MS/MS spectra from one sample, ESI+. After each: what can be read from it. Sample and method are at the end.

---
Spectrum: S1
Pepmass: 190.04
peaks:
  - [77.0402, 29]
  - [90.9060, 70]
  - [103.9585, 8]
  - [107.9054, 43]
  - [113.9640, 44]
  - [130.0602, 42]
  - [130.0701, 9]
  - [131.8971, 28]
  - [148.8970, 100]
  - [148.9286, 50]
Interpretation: Likely inorganic or metal-containing ion. A better scan would help confirm this. Eluted at 10.1 min.

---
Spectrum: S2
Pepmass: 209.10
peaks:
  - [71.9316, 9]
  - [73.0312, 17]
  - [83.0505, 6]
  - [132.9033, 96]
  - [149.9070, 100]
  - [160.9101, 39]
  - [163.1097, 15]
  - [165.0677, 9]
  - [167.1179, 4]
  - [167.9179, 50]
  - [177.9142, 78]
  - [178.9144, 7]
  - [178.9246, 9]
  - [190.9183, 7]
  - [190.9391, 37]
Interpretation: Likely inorganic or metal-containing ion. Eluted at 10.0 min.

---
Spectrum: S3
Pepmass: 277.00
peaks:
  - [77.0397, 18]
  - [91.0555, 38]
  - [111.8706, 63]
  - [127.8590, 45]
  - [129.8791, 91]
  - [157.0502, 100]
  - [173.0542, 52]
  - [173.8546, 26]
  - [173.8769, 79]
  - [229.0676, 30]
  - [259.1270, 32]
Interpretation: Likely inorganic or metal-containing ion. A better scan would help confirm this. Eluted at 10.0 min.

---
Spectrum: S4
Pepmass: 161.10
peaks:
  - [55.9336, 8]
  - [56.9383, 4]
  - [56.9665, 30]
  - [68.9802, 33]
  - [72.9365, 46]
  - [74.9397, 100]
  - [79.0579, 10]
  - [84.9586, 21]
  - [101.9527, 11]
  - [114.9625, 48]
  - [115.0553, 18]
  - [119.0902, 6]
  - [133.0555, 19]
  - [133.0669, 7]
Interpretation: Likely inorganic or metal-containing ion. A better scan would help confirm this. The spectrum may be mixed. Eluted at 10.1 min.

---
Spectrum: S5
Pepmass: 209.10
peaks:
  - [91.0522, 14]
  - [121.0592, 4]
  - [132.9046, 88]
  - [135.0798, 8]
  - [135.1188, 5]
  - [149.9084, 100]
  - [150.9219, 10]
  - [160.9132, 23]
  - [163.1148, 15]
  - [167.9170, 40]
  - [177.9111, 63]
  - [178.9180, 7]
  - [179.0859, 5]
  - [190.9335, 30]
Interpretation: Likely inorganic or metal-containing ion. Eluted at 10.1 min.

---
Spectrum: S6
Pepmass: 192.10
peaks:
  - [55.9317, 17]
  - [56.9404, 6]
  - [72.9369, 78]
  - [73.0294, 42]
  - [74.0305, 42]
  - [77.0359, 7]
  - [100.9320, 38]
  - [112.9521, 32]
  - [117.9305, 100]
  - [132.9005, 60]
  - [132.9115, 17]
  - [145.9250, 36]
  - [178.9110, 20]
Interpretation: Likely inorganic or metal-containing ion. A better scan would help confirm this. Eluted at 10.1 min.

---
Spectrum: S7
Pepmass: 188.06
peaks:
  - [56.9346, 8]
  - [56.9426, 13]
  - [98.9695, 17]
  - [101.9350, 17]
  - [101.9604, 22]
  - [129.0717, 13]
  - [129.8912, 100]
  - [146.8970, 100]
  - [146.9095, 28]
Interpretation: Likely inorganic or metal-containing ion. A better scan would help confirm this. Eluted at 10.0 min.

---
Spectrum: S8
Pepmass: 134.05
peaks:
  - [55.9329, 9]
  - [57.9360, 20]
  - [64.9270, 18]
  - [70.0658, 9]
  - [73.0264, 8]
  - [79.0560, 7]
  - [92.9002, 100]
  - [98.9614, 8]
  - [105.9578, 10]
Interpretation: Likely inorganic or metal-containing ion. Eluted at 10.0 min.

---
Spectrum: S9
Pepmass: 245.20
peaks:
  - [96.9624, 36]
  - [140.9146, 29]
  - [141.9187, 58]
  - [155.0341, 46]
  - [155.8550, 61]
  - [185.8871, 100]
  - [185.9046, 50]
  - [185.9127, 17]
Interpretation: Likely inorganic or metal-containing ion. A better scan would help confirm this. Eluted at 10.0 min.

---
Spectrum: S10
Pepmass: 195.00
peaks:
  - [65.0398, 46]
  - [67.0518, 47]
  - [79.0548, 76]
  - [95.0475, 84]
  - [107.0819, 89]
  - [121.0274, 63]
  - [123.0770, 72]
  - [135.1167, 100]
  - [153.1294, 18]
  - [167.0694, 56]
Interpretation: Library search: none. No formula scored well. Eluted at 10.1 min.

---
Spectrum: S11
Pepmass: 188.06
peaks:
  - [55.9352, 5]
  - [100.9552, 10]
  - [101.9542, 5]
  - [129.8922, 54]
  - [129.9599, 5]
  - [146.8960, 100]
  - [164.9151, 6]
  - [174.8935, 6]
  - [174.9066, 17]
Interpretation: Likely inorganic or metal-containing ion. Eluted at 10.1 min.

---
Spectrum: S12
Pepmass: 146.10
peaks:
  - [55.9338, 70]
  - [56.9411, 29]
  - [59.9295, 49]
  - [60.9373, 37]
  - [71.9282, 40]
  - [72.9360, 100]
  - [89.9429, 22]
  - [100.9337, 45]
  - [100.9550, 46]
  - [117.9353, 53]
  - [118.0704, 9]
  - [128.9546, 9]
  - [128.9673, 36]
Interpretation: Likely inorganic or metal-containing ion. Eluted at 10.0 min.

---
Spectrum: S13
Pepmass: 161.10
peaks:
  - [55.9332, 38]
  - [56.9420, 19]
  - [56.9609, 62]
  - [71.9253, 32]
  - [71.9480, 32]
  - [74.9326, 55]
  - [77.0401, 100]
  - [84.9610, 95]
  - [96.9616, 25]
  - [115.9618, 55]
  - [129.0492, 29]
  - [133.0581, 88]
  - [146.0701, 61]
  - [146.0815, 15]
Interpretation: Likely inorganic or metal-containing ion. A better scan would help confirm this. Eluted at 10.0 min.

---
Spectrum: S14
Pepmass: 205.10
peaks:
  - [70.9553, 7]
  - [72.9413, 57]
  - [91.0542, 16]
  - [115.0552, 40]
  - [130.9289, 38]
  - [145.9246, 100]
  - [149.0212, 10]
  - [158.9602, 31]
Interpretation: Likely inorganic or metal-containing ion. A better scan would help confirm this. Eluted at 10.0 min.

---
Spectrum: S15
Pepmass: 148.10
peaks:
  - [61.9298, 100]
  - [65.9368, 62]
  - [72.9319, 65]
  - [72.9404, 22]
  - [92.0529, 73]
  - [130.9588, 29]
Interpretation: Likely inorganic or metal-containing ion. A better scan would help confirm this. Eluted at 10.0 min.

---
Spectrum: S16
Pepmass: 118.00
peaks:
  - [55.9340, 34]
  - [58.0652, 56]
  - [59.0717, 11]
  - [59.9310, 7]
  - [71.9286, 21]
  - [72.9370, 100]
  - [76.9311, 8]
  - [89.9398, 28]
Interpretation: Likely inorganic or metal-containing ion. Eluted at 10.0 min.

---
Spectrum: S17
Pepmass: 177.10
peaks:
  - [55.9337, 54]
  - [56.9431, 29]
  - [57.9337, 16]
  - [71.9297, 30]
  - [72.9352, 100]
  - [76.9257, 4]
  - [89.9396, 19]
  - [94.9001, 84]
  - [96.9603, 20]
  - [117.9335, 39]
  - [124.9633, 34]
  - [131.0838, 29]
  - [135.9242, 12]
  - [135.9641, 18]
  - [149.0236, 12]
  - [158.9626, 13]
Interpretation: Likely inorganic or metal-containing ion. Eluted at 10.1 min.

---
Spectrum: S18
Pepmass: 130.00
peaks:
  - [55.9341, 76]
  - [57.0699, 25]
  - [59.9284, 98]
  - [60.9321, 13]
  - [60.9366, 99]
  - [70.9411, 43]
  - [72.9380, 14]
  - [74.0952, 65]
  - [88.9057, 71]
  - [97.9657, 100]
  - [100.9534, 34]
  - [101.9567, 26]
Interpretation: Likely inorganic or metal-containing ion. A better scan would help confirm this. Eluted at 10.0 min.

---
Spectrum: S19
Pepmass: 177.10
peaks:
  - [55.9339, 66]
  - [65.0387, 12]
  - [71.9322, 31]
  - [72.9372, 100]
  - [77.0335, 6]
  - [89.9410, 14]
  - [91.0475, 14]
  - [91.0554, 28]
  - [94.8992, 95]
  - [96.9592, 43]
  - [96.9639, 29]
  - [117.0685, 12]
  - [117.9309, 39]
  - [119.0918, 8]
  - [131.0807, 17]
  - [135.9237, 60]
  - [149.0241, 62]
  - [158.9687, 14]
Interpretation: Likely inorganic or metal-containing ion. A better scan would help confirm this. Eluted at 10.0 min.

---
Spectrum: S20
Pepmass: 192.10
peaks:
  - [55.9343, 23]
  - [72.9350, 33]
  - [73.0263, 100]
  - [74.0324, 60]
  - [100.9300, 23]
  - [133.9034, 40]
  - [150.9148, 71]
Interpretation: Likely inorganic or metal-containing ion. A better scan would help confirm this. Eluted at 10.0 min.

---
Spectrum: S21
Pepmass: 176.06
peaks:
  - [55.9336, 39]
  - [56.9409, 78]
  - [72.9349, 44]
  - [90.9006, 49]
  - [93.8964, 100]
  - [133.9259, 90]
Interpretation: Likely inorganic or metal-containing ion. A better scan would help confirm this. Eluted at 10.1 min.

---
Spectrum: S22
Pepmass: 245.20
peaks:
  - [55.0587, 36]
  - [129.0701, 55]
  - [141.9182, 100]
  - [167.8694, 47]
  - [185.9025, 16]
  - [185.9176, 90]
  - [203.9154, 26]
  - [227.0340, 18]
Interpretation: Likely inorganic or metal-containing ion. A better scan would help confirm this. Eluted at 10.1 min.

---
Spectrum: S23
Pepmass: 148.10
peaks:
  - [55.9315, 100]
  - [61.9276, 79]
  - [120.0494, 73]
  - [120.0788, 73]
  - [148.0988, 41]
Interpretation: Likely inorganic or metal-containing ion. A better scan would help confirm this. Eluted at 10.1 min.

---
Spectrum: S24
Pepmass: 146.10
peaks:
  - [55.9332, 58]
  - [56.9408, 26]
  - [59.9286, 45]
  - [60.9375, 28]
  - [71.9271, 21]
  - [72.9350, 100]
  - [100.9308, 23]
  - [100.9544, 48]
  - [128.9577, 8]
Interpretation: Likely inorganic or metal-containing ion. Eluted at 10.1 min.

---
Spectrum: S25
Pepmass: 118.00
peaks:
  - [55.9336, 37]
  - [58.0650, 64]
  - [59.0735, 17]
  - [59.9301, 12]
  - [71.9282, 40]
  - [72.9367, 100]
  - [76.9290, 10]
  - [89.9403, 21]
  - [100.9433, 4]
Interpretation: Likely inorganic or metal-containing ion. Eluted at 10.1 min.

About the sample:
Organism: Mus musculus
Mass spectrometer: ABI Sciex 5600 TripleTOF
Preparation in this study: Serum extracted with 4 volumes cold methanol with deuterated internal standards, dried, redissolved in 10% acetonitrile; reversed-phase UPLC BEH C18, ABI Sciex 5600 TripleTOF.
Sample: treatment: untreated control; genotype: wild type; material: serum; chromatography: Reversed phase; ACQUITY UPLC BEH C18 (100 x 2.1mm,1.7um)
Data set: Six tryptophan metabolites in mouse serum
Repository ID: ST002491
